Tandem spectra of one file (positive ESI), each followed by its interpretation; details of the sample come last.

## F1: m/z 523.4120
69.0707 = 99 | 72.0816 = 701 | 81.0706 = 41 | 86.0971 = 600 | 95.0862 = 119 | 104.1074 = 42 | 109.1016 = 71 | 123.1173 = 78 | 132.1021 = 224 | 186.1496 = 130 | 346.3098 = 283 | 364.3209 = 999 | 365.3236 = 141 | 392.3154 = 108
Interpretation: Low-mass fragments fit 132.1021 C6H14NO2+, 123.1173 C9H15+, 109.1016 C8H13+, 95.0862 C7H11+, 86.0971 C5H12N+. No formula scored well. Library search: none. It comes off at 60.4 min.

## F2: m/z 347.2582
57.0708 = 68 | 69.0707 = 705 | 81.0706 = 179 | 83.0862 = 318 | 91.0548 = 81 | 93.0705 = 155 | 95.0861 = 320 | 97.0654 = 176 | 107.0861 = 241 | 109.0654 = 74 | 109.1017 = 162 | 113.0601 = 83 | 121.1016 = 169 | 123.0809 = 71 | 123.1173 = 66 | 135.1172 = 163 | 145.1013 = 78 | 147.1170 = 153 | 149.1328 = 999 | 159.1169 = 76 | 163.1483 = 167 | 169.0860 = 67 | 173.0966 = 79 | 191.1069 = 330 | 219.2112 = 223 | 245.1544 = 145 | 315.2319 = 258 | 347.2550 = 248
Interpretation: Low-mass fragments fit 149.1328 C11H17+, 121.1016 C9H13+, 107.0861 C8H11+, 97.0654 C6H9O+, 95.0861 C7H11+. No formula scored well. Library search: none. It comes off at 60.8 min.

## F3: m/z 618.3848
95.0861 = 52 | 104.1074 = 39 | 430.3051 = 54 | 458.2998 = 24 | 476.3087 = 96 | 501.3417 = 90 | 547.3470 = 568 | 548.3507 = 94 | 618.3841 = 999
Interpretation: Low-mass fragments fit 104.1074 C5H14NO+, 95.0861 C7H11+. No formula scored well. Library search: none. It comes off at 60.7 min.

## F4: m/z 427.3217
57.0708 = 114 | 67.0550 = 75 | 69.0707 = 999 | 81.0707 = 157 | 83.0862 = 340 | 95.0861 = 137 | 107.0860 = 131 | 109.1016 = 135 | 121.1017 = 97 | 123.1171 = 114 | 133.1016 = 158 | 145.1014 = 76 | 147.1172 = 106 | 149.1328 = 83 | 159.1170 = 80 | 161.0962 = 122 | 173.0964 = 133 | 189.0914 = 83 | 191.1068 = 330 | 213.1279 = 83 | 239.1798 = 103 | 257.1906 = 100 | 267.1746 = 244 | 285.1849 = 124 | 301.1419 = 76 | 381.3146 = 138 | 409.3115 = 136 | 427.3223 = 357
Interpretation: Low-mass fragments fit 161.0962 C11H13O+, 133.1016 C10H13+, 109.1016 C8H13+, 107.0860 C8H11+, 95.0861 C7H11+. No formula scored well. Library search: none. It comes off at 60.7 min.

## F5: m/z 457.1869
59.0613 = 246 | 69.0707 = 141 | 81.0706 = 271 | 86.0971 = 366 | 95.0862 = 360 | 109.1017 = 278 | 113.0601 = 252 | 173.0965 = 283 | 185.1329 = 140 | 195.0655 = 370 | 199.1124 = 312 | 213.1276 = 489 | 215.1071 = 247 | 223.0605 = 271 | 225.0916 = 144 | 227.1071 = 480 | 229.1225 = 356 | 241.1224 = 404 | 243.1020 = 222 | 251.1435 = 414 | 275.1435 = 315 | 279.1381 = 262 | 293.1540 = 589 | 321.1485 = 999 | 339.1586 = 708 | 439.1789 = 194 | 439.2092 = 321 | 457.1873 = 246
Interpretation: Low-mass fragments fit 113.0601 C6H9O2+, 109.1017 C8H13+, 95.0862 C7H11+. No formula scored well. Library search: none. It comes off at 60.6 min.

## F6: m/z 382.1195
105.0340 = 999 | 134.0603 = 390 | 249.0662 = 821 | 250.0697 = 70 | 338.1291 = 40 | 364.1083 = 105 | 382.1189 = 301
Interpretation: No formula scored well. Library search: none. It comes off at 60.8 min.

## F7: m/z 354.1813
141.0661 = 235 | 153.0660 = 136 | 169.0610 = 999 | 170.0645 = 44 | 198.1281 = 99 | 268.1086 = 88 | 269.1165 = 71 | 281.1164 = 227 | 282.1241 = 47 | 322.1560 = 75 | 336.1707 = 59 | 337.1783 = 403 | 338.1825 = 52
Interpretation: Low-mass fragments fit 169.0610 C7H9N2O3+, 153.0660 C7H9N2O2+, 141.0661 C6H9N2O2+. No formula scored well. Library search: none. It comes off at 60.2 min.

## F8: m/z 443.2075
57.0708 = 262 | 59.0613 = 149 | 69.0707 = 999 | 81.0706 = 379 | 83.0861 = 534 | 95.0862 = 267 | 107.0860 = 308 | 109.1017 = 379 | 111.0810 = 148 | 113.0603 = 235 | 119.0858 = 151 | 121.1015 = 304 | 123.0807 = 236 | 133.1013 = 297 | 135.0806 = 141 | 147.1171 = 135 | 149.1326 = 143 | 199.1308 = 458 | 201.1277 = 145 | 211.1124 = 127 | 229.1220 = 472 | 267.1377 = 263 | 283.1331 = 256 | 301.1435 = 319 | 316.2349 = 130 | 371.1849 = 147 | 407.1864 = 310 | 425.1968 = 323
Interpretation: Low-mass fragments fit 133.1013 C10H13+, 121.1015 C9H13+, 109.1017 C8H13+, 107.0860 C8H11+, 83.0861 C6H11+. No formula scored well. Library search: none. It comes off at 60.5 min.

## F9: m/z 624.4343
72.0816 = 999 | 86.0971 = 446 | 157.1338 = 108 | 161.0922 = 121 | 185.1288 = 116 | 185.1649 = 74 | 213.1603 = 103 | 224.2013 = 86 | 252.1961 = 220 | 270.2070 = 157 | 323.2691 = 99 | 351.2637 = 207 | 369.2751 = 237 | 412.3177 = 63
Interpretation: Low-mass fragments fit 161.0922 C6H13N2O3+, 157.1338 C8H17N2O+. No formula scored well. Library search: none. It comes off at 60.4 min.

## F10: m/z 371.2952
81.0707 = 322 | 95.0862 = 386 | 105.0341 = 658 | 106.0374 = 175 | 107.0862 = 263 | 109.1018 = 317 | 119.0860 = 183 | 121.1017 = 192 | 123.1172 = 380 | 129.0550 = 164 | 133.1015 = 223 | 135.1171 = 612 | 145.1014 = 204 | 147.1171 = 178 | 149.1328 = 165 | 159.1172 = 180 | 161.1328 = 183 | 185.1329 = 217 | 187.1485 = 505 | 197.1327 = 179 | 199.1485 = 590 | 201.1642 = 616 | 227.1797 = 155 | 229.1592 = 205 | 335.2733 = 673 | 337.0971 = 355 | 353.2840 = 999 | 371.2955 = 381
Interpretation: Low-mass fragments fit 135.1171 C10H15+, 133.1015 C10H13+, 123.1172 C9H15+, 109.1018 C8H13+, 107.0862 C8H11+. No formula scored well. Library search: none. It comes off at 60.5 min.

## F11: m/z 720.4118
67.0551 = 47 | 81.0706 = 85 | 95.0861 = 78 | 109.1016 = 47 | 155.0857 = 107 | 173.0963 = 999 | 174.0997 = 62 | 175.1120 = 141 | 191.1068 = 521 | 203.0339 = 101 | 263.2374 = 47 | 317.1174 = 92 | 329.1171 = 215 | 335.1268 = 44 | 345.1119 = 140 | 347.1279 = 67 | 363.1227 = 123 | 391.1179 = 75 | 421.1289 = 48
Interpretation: Low-mass fragments fit 155.0857 C12H11+, 95.0861 C7H11+. No formula scored well. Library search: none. It comes off at 60.2 min.

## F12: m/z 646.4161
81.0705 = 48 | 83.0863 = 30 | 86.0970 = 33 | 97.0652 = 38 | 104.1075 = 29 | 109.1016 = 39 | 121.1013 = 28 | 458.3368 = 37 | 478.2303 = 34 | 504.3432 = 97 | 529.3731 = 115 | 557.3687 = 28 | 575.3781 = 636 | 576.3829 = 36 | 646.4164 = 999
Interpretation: Low-mass fragments fit 109.1016 C8H13+, 97.0652 C6H9O+, 86.0970 C5H12N+, 81.0705 C6H9+. No formula scored well. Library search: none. It comes off at 60.5 min.

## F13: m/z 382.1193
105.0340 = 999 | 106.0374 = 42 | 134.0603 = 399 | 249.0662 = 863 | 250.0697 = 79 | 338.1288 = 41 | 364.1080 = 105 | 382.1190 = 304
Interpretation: No formula scored well. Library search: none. It comes off at 60.5 min.

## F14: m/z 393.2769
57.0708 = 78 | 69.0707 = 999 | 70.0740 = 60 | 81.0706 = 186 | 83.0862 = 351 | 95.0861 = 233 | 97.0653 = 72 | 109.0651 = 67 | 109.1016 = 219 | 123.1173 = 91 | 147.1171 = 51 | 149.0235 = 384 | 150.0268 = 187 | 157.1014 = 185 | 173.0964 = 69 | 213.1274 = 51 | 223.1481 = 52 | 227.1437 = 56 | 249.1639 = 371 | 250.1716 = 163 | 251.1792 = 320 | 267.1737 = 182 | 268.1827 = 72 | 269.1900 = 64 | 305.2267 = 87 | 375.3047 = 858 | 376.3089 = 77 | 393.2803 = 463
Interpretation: Low-mass fragments fit 157.1014 C12H13+, 123.1173 C9H15+, 109.1016 C8H13+, 95.0861 C7H11+, 83.0862 C6H11+. No formula scored well. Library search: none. It comes off at 60.6 min.

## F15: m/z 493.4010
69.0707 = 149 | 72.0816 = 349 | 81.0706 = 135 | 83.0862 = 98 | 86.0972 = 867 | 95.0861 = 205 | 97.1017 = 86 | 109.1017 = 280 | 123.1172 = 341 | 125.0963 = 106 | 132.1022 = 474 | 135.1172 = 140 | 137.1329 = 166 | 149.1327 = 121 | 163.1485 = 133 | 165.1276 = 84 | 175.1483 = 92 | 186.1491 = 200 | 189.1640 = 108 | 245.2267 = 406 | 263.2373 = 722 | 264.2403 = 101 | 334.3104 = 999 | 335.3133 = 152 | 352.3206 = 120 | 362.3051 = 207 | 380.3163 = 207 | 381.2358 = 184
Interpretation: Low-mass fragments fit 137.1329 C10H17+, 132.1022 C6H14NO2+, 123.1172 C9H15+, 109.1017 C8H13+, 95.0861 C7H11+. No formula scored well. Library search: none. It comes off at 60.2 min.

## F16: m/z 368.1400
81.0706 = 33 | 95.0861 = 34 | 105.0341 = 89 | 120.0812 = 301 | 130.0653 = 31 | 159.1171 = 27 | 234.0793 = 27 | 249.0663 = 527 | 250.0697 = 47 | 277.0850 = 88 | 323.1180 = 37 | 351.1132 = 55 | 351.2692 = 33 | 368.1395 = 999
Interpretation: Low-mass fragments fit 159.1171 C12H15+, 130.0653 C9H8N+, 120.0812 C8H10N+, 95.0861 C7H11+. Possible markers: 120.0812 (phenylalanine immonium). No formula scored well. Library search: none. It comes off at 60.4 min.

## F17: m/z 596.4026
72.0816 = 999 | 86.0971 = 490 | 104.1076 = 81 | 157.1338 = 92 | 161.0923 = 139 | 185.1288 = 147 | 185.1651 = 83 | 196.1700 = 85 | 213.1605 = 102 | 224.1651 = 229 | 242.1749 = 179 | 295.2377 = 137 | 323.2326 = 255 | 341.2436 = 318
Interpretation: Low-mass fragments fit 161.0923 C6H13N2O3+, 157.1338 C8H17N2O+, 104.1076 C5H14NO+. No formula scored well. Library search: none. It comes off at 60.3 min.

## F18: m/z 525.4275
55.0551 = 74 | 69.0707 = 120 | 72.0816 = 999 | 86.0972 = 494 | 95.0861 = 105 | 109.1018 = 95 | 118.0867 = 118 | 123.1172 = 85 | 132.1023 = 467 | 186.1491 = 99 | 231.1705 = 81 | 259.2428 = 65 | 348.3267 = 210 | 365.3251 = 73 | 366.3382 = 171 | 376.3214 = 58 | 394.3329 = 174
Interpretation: Low-mass fragments fit 132.1023 C6H14NO2+, 123.1172 C9H15+, 118.0867 C5H12NO2+, 109.1018 C8H13+, 95.0861 C7H11+. No formula scored well. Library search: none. It comes off at 60.4 min.

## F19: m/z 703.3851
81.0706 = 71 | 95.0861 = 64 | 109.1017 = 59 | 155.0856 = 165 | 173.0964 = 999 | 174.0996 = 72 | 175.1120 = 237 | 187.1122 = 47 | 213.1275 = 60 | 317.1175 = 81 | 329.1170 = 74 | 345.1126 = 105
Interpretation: Low-mass fragments fit 155.0856 C12H11+, 109.1017 C8H13+, 95.0861 C7H11+. No formula scored well. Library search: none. It comes off at 60.0 min.

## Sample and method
Sample origin: Aspergillus terreus
Instrument: Q Exactive
Title: FAC-MS A terreus
Tags: FAC-MS
Repository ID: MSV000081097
